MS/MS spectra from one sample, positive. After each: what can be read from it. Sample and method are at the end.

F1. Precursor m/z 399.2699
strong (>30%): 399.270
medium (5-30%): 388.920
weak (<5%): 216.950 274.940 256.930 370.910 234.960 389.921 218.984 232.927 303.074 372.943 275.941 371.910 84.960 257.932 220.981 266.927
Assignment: No confident match or formula. Elutes at 5.9 min.

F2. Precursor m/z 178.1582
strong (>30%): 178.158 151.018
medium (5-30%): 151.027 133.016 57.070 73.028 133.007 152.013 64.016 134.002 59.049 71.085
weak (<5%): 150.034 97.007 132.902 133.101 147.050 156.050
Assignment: Ion formula probably C12H20N+. The call may need more than this one scan. Elutes at 5.8 min.

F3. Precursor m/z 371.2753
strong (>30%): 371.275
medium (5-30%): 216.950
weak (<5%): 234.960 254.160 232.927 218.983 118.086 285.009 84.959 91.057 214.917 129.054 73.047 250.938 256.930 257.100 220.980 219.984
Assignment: Small ions: 129.054 C6H9O3+, 118.086 C5H12NO2+. Elutes at 5.8 min.

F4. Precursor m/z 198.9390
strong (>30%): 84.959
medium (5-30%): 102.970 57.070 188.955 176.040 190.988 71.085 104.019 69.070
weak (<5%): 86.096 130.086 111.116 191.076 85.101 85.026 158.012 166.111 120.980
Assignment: Reads as calcium adduct ion (CaCH3O9+). Elutes at 5.8 min.

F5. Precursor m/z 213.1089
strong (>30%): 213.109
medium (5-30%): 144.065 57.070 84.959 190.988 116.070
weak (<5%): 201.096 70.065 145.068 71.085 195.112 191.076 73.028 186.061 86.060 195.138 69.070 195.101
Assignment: Small ions: 144.065 C6H10NO3+, 73.028 C3H5O2+, 71.085 C5H11+, 70.065 C4H8N+, 69.070 C5H9+, 57.070 C4H9+. Commonly read as 70.065 (proline immonium), though other structures fit. Elutes at 5.9 min.

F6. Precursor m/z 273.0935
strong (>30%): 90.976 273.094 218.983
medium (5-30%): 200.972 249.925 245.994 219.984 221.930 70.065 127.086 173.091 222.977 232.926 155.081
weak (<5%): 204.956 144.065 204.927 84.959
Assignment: Small ions: 155.081 C7H11N2O2+, 127.086 C6H11N2O+, 70.065 C4H8N+. Elutes at 5.8 min.

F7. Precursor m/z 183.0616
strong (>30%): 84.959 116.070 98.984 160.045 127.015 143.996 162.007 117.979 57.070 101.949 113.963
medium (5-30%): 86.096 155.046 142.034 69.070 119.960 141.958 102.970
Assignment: Small ions: 116.070 C5H10NO2+, 69.070 C5H9+, 57.070 C4H9+. Elutes at 5.9 min.

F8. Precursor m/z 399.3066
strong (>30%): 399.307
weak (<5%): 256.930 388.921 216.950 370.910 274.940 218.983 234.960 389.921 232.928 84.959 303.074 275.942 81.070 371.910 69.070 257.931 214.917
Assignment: Small ions: 81.070 C6H9+, 69.070 C5H9+. Elutes at 5.9 min.

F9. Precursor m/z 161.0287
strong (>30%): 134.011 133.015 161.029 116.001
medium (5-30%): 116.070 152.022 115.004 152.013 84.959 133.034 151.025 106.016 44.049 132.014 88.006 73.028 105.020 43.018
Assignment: Mass differences fit CO to 133.034. Elutes at 5.8 min.

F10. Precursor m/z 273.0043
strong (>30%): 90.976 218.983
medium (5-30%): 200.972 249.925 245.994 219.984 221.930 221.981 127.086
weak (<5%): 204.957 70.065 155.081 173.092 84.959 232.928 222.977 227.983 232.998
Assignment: Likely inorganic or metal-containing ion. Elutes at 5.8 min.

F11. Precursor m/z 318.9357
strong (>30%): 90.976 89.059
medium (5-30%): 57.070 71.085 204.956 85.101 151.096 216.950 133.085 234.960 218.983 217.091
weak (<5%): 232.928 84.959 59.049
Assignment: Small ions: 89.059 C4H9O2+, 85.101 C6H13+, 71.085 C5H11+, 57.070 C4H9+. Commonly read as 89.059 (polyethylene glycol unit), though other structures fit. Elutes at 5.8 min.

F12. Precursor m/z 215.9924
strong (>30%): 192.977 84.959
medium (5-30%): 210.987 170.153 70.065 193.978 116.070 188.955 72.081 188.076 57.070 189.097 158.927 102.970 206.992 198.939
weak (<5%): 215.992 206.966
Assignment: Likely inorganic or metal-containing ion. Elutes at 5.8 min.

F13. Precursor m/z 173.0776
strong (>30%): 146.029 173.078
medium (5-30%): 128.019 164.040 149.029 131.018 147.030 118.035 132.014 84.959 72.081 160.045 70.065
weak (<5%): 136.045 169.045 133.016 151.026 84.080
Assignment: Ion formula probably C6H14NaO4+. Another ion of the same compound would help confirm this. Some main peaks are unassigned, so the spectrum may be mixed. Elutes at 5.8 min.

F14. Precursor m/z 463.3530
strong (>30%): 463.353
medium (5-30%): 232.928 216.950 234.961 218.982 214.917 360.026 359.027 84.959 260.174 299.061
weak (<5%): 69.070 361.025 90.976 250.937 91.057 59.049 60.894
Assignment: Small ions: 69.070 C5H9+, 59.049 C3H7O+. Elutes at 5.9 min.

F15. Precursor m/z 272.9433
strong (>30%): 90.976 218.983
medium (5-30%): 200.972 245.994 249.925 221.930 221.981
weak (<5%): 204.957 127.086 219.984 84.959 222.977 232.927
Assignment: Likely inorganic or metal-containing ion. Elutes at 5.9 min.

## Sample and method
Species: Archangium primigenium
MS platform: Orbitrap Fusion
Method: Orbitrap Fusion
Project: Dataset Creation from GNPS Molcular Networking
